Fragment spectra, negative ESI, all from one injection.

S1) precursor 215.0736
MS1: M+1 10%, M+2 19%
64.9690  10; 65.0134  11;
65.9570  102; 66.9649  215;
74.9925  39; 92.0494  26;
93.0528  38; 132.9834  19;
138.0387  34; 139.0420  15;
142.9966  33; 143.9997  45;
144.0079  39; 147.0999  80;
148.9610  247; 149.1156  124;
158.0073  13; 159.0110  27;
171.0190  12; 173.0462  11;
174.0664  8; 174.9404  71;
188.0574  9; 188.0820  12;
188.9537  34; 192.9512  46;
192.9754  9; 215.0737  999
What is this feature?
Unknown. Observed at 1365 s. CE 35.

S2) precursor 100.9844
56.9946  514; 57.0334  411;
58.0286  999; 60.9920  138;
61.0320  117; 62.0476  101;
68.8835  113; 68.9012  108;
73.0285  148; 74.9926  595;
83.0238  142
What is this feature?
Mass differences fit CO2 to 56.9946. The spectrum may be mixed. Observed at 1366 s. CE 35.

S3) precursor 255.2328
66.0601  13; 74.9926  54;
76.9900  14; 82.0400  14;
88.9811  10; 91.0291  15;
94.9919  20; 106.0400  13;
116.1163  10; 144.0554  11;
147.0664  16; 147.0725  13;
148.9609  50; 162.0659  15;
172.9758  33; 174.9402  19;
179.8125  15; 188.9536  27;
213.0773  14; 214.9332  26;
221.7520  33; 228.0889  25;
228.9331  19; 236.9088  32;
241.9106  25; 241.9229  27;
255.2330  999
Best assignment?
No confident match or formula. The spectrum may be mixed. Observed at 1370 s. CE 35.

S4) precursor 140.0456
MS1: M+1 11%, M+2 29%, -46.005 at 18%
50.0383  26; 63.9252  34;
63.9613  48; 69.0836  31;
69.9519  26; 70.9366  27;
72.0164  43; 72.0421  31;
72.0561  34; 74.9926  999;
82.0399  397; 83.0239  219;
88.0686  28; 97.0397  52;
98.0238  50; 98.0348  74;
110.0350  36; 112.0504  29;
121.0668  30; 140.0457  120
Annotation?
Small ions: 98.0348 C3H4N3O-, 97.0397 C4H5N2O-, 83.0239 C3H3N2O-, 82.0399 C3H4N3-. Observed at 1370 s. CE 35.

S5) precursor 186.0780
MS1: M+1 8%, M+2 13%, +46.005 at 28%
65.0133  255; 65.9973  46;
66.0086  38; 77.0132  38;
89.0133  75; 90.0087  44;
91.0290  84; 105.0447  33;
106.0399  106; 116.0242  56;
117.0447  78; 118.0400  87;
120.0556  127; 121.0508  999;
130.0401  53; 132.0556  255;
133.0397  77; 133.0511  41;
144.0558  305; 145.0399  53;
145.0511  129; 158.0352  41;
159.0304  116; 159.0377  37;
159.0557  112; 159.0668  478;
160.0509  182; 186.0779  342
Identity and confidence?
C9H8N5-; most likely C9H9N5 as [M-H]-. No structure assigned. A better scan would help confirm this. Observed at 1371 s. CE 35.

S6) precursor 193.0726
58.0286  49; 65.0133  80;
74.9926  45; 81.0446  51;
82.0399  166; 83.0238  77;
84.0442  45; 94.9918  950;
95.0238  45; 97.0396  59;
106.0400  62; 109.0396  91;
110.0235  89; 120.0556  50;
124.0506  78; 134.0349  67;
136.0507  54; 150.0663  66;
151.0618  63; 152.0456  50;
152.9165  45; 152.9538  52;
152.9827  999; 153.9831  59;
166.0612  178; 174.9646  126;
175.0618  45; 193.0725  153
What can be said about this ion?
Best ion formula, uncertain: C8H9N4O2-. Much of the strong signal is not assigned to this ion. The spectrum may be mixed. Observed at 1371 s. CE 35.

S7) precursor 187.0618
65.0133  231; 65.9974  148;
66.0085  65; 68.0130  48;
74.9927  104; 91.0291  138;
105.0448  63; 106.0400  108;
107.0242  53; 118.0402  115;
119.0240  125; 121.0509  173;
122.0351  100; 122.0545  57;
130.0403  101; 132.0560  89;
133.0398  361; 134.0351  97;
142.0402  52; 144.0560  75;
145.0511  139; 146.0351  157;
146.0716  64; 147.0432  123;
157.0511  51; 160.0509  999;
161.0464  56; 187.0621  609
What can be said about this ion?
Small ions: 121.0509 C5H5N4-, 118.0402 C6H4N3-, 106.0400 C5H4N3-, 105.0448 C6H5N2-, 91.0291 C5H3N2-. Observed at 1373 s. CE 35.

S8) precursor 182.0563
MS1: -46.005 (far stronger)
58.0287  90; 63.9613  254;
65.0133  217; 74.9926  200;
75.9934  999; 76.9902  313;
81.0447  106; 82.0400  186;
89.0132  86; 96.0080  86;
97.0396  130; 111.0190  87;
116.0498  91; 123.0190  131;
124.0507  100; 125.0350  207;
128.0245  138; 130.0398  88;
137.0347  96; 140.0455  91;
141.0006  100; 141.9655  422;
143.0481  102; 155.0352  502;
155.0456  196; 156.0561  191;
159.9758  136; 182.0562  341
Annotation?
Mass differences fit 3 H2O to 128.0245. Best ion formula, uncertain: C7H8N3O3-. Another ion of the same compound would help confirm this. Observed at 1377 s. CE 35.

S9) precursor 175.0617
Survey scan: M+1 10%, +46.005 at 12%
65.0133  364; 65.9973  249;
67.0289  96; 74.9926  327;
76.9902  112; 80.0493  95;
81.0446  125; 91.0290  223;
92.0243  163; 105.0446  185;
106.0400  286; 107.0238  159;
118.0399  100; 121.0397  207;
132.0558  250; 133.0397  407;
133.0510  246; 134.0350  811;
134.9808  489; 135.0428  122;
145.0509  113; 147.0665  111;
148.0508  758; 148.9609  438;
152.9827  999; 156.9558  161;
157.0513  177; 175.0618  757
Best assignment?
Small ions: 106.0400 C5H4N3-, 105.0446 C6H5N2-, 92.0243 C4H2N3-, 91.0290 C5H3N2-, 81.0446 C4H5N2-. Observed at 1377 s. CE 35.

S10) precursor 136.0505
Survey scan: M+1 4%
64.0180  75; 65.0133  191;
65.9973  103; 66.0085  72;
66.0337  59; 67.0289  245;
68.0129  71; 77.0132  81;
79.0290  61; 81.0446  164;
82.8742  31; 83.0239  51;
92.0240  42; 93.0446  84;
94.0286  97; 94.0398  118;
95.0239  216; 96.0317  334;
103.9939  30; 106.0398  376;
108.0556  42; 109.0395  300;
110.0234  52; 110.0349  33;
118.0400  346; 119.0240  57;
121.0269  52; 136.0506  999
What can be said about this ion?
Mass differences fit HCN to 109.0395, CH2O to 106.0398, C2H2O to 94.0398, HNCO to 93.0446. Small ions: 118.0400 C6H4N3-, 109.0395 C5H5N2O-, 106.0398 C5H4N3-, 95.0239 C4H3N2O-, 67.0289 C3H3N2-. Observed at 1378 s. CE 35.

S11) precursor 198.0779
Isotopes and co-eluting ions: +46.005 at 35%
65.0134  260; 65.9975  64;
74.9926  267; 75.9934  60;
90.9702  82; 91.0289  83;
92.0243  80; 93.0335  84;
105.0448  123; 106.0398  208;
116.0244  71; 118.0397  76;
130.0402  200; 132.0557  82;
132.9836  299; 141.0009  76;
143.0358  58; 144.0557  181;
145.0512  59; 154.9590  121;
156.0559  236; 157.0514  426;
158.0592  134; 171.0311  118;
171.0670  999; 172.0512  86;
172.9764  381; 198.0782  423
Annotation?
Small ions: 106.0398 C5H4N3-, 105.0448 C6H5N2-, 93.0335 C6H5O-, 92.0243 C4H2N3-, 91.0289 C5H3N2-. Observed at 1381 s. CE 35.

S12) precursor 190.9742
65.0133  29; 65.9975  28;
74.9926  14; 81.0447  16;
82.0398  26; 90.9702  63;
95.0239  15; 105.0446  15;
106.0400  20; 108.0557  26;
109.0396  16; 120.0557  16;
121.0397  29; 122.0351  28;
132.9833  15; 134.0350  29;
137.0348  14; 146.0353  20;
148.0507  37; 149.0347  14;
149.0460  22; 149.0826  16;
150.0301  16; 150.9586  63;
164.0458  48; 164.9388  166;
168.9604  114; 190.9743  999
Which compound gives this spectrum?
Small ions: 95.0239 C4H3N2O-. The spectrum may be mixed. Observed at 1384 s. CE 35.

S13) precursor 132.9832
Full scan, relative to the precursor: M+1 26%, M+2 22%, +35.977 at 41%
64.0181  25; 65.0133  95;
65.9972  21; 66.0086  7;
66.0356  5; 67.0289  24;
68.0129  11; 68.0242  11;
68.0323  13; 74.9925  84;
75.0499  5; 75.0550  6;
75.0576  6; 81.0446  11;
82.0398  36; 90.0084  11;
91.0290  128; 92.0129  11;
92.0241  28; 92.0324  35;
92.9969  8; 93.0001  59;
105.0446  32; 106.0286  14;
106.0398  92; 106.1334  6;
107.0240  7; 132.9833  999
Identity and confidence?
Small ions: 68.0129 C3H2NO-. Observed at 1388 s. CE 35.

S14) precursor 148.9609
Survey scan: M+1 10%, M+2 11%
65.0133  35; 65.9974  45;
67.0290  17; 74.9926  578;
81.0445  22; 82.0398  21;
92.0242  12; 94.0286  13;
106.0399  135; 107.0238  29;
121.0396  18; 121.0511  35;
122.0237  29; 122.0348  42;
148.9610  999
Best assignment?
No confident match or formula. Observed at 1388 s. CE 35.

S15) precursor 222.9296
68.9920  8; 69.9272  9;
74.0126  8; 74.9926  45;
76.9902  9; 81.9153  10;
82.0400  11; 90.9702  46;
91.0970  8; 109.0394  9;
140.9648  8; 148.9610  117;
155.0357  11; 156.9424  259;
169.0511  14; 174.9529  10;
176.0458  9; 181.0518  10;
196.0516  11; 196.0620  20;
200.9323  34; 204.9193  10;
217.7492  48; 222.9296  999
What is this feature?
Likely inorganic or metal-containing ion. Observed at 1389 s. CE 35.

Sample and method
Mass spectrometer: Q Exactive
Study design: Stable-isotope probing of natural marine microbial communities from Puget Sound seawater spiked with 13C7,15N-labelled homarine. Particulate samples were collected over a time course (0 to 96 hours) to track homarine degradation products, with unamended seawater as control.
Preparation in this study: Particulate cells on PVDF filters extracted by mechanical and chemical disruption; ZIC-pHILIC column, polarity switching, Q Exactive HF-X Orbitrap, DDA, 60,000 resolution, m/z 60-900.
Method: HILIC negative mode DDA
Run type: standard
Material: standard mix of compounds in water
Run details: chromatography: HILIC; SeQuant ZIC- pHILIC (150 x 2.1mm,5um)
Data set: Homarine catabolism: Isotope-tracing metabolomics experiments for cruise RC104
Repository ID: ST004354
